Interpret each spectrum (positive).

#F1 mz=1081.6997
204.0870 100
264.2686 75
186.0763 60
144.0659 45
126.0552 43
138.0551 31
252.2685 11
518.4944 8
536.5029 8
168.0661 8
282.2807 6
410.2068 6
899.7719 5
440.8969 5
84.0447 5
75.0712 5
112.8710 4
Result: Likely formula C54H100N2O19 ([M+H]+, ion C54H101N2O19+). Likely class: Sphingolipids. Retention time: 9.0 min.
Possible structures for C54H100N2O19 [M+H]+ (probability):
  CCCCCCCCCCCCCC=CC(O)C(COC1OC(CO)C(OC2OC(CO)C(OC3OC(CO)C(O)C(O)C3NC(C)=O)C(O)C2O)C(O)C1O)NC(=O)C(O)CCCCCCCCCCCCCC (in silico), p=9%
  GA2 t18:0/16:1, CCCCCCC=CCCCCCCCC(=O)NC(COC1OC(CO)C(OC2OC(CO)C(OC3OC(CO)C(O)C(O)C3NC(C)=O)C(O)C2O)C(O)C1O)C(O)C(O)CCCCCCCCCCCCCC, p=5%
  something else, p=86%
Assigned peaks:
  518.4944 C34H64NO2+
  282.2807 C18H36NO+
  264.2686 C18H34N+
  252.2685 C17H34N+
  204.0870 C8H14NO5+
  186.0763 C8H12NO4+
  168.0661 C8H10NO3+
  144.0659 C6H10NO3+
  138.0551 C7H8NO2+
  126.0552 C6H8NO2+
  84.0447 C4H6NO+

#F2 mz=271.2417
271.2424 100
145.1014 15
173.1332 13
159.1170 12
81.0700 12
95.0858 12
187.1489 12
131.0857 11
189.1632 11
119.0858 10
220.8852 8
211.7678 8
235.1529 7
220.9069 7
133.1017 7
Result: Tentatively the lipid FA 20:3 (C20H34O2, [M+H-2H2O]+). Retention time: 7.6 min.
Assigned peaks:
  271.2424 C20H31+ precursor
  189.1632 C14H21+
  187.1489 C14H19+
  173.1332 C13H17+
  159.1170 C12H15+
  145.1014 C11H13+
  133.1017 C10H13+
  131.0857 C10H11+
  119.0858 C9H11+
  95.0858 C7H11+
  81.0700 C6H9+

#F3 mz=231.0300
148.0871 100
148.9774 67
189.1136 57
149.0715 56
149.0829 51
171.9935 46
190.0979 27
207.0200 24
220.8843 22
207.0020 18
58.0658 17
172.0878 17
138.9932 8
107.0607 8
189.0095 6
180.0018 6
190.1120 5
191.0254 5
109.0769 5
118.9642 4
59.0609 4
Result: Not annotated. Retention time: 11.8 min.

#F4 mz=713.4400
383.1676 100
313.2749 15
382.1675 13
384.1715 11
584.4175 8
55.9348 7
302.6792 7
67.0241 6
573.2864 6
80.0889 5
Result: Candidate ion formulas, none certain: C37H65N2O9S+, score 0.19. Retention time: 7.8 min.

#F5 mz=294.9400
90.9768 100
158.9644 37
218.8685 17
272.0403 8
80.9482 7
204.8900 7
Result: Likely inorganic or metal-containing ion. Retention time: 11.8 min.

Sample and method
Sample origin: Mus musculus
Acquired on: Q Exactive
Sample: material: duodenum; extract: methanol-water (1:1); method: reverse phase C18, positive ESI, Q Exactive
Study: ABX 3D Mouse Plates 1-16
MassIVE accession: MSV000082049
